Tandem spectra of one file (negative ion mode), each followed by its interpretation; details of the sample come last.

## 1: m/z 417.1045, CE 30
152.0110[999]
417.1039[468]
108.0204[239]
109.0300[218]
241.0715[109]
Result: [M-H]- of C17H22O12; a weak lead is O=C(O)c1cc(OC2OCC(O)C(O)C2OC2OCC(O)(CO)C2O)ccc1O or something close to it. Likely class: Organooxygen compounds. RT = 172 s.
Chance of each structure for C17H22O12 [M-H]-: O=C(O)c1cc(OC2OCC(O)C(O)C2OC2OCC(O)(CO)C2O)ccc1O: 0.30; not listed: 0.70
Peak formulas, by exact mass: 109.0300 C6H5O2-; 152.0110 C7H4O4-•; 241.0715 C11H13O6-; 417.1039 C17H21O12- precursor

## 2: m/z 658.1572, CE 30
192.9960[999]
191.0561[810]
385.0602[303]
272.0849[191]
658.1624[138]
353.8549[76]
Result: Best ion formula, uncertain: C26H32N3O15S-. RT = 173 s.
Chance of each structure for C26H33N3O15S [M-H]-: NC(CCC(=O)NC(CSc1cc(C=CC(=O)OC2CC(O)(C(=O)O)CC(O)C2O)cc(O)c1O)C(=O)NCC(=O)O)C(=O)O (in silico): 0.10; NC(CCC(=O)NC(CSc1c(C=CC(=O)OC2CC(O)(C(=O)O)CC(O)C2O)ccc(O)c1O)C(=O)NCC(=O)O)C(=O)O (in silico): 0.06; not listed: 0.84
Peak formulas, by exact mass: 191.0561 C7H11O6-; 192.9960 C9H5O3S-; 385.0602 C16H17O9S-; 658.1624 C26H32N3O15S- precursor

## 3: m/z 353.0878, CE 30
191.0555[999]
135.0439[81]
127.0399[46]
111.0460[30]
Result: Likely Chlorogenic Acid, O=C(C=Cc1ccc(O)c(O)c1)OC1CC(O)(C(=O)O)CC(O)C1O (C16H18O9, [M-H]-). RT = 174 s.
Chance of each structure for C16H18O9 [M-H]-: Chlorogenic Acid, O=C(C=Cc1ccc(O)c(O)c1)OC1CC(O)(C(=O)O)CC(O)C1O: 0.89; not listed: 0.11
Peak formulas, by exact mass: 127.0399 C6H7O3-; 191.0555 C7H11O6- quinate

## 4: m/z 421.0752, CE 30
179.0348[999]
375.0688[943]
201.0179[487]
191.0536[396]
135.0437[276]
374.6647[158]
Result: Best ion formula, uncertain: C17H18NaO11-. Another ion of the same compound would help confirm this. RT = 175 s.
Peak formulas, by exact mass: 179.0348 C9H7O4-; 191.0536 C5H12NaO6-; 375.0688 C16H16NaO9- loss of CH2O2

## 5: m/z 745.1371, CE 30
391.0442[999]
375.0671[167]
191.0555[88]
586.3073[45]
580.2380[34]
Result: Ranked ion formulas (unconfirmed): C44H25O12- 0.46. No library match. RT = 181 s

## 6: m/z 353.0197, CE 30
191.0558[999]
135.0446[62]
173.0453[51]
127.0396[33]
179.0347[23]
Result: Ranked ion formulas (unconfirmed): C11H15O9P2- 0.64. If right, neutral C11H16O9P2, [M-H]-. Assuming C11H15O9P2-: assigned ions: 191.0558 C7H11O6-, 173.0453 C7H9O5-, 135.0446 C8H7O2-. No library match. The spectrum may be mixed. RT = 183 s

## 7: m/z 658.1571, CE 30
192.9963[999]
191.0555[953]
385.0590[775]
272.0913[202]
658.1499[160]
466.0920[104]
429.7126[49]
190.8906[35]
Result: Best ion formula, uncertain: C26H32N3O15S-. RT = 183 s.
Peak formulas, by exact mass: 191.0555 C7H11O6-; 192.9963 C9H5O3S-; 272.0913 C7H18N3O6S-; 385.0590 C16H17O9S-; 466.0920 C19H20N3O9S-; 658.1499 C26H32N3O15S- precursor

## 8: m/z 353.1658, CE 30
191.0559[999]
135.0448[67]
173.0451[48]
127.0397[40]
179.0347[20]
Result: Ranked ion formulas (unconfirmed): C15H29O7S- 0.33. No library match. The spectrum may be mixed. RT = 184 s

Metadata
Source: Ipomoea batatas
Mass spectrometer: Shimadzu LCMS-9030
Strain: Atacama
Extract: 80% methanol
Method: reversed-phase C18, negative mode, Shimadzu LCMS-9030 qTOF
Material: leaves
Run details: chromatography: Reversed phase; Shim pack Velox C18 (100 x 2.1 mm, 2.7 um); sample source: leaves Biological Replication
Study: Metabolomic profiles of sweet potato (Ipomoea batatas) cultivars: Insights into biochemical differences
